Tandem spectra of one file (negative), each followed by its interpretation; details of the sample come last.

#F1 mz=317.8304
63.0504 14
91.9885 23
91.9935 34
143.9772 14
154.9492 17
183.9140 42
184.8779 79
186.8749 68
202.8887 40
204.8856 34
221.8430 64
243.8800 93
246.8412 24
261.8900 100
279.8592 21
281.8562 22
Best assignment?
Reads as inorganic or metal-containing ion. RT = 495 s Energy setting: 53.

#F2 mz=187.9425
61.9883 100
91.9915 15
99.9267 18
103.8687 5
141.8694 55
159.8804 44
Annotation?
Reads as inorganic or metal-containing ion. The spectrum may be mixed. RT = 502 s Energy setting: 53.

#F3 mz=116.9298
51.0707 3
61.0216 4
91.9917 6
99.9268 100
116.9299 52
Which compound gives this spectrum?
Reads as inorganic or metal-containing ion. RT = 521 s Energy setting: 53.

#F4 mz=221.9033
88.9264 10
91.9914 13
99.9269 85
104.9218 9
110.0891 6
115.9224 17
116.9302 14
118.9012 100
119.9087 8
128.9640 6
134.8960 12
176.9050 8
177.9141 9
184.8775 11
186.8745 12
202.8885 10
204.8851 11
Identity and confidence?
Reads as inorganic or metal-containing ion. RT = 528 s Energy setting: 53.

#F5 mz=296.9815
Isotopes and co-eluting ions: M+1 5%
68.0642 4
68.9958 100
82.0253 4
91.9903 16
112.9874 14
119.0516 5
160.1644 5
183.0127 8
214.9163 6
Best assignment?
Tentative composition C5H4F6NaO6-. This ion alone may not settle the call. RT = 528 s Energy setting: 53.

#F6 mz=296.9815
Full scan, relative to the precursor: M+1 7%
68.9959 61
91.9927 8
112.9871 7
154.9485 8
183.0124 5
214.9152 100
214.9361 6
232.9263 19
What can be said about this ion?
Tentative composition C5H4F6NaO6-. This ion alone may not settle the call. Much of the strong signal is not assigned to this ion. RT = 554 s Energy setting: 53.

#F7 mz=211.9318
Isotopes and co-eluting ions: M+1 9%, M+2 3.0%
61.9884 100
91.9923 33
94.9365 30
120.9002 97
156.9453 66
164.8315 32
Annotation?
Reads as inorganic or metal-containing ion. RT = 557 s Energy setting: 53.

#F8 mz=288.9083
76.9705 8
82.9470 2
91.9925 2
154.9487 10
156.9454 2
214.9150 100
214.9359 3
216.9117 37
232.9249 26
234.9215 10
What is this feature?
Reads as inorganic or metal-containing ion. RT = 560 s Energy setting: 53.

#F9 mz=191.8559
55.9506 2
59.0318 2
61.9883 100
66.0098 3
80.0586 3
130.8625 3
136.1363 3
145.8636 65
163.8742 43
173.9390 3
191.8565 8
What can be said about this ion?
Reads as inorganic or metal-containing ion. RT = 563 s Energy setting: 53.

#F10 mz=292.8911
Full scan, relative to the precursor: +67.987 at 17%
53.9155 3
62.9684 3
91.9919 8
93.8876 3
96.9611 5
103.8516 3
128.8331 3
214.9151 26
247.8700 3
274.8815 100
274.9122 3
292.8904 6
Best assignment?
Reads as inorganic or metal-containing ion. RT = 580 s Energy setting: 53.

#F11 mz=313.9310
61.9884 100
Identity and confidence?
Ranked ion formulas (unconfirmed): C5H5N3O7PS2- (70% of fragment height). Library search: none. RT = 592 s Energy setting: 53.

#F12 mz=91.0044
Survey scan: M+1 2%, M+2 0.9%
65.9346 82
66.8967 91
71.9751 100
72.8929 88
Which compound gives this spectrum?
Reads as inorganic or metal-containing ion. RT = 617 s Energy setting: 53.

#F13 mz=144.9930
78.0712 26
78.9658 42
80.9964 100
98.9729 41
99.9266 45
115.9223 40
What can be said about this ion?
Reads as inorganic or metal-containing ion. RT = 628 s Energy setting: 53.

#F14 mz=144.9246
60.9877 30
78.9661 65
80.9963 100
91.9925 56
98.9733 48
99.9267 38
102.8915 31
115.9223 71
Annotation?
Reads as inorganic or metal-containing ion. The spectrum may be mixed. RT = 634 s Energy setting: 53.

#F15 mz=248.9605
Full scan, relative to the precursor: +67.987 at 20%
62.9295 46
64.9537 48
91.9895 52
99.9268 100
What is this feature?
Reads as inorganic or metal-containing ion. RT = 644 s Energy setting: 53.

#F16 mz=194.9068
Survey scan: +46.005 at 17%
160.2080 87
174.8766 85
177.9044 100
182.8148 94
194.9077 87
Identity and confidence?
Reads as inorganic or metal-containing ion. RT = 644 s Energy setting: 53.

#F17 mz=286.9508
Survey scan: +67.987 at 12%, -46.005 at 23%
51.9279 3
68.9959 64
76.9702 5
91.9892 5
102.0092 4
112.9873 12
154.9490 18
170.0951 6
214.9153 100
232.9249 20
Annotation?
Tentative composition C4H8NaO9S2-. This ion alone may not settle the call. Much of the strong signal is not assigned to this ion. RT = 650 s Energy setting: 53.

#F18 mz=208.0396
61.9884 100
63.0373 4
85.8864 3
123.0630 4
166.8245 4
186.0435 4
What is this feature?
Tentative composition C5H10N3O4S-. RT = 667 s Energy setting: 53.

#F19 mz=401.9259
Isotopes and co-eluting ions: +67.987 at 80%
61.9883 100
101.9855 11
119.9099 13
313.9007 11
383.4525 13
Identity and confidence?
Ranked ion formulas (unconfirmed): C13H6BrFNO8- (42% of fragment height). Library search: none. RT = 716 s Energy setting: 53.

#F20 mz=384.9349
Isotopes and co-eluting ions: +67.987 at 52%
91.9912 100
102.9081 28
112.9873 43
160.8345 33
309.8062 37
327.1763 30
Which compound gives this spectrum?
Reads as inorganic or metal-containing ion. RT = 729 s Energy setting: 53.

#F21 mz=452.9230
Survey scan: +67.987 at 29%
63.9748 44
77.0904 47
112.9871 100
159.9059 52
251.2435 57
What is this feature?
Reads as inorganic or metal-containing ion. RT = 735 s Energy setting: 53.

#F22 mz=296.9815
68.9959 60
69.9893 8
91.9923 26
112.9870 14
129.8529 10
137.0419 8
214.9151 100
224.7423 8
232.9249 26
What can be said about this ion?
Reads as inorganic or metal-containing ion. RT = 738 s Energy setting: 53.

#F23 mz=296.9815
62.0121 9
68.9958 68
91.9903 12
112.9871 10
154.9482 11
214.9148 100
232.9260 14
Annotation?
Reads as inorganic or metal-containing ion. RT = 773 s Energy setting: 53.

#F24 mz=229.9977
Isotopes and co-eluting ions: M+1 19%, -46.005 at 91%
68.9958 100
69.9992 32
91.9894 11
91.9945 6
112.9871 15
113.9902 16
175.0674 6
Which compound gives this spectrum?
Tentative composition C4H3F6O4-. The selected precursor is its M+1 isotope peak. RT = 795 s Energy setting: 53.

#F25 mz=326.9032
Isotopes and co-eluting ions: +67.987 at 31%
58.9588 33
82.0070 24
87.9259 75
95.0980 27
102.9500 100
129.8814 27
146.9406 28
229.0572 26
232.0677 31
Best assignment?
Reads as inorganic or metal-containing ion. RT = 815 s Energy setting: 53.

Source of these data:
Mass spectrometer: Thermo Q Exactive Orbitrap
Run type: blank
Study: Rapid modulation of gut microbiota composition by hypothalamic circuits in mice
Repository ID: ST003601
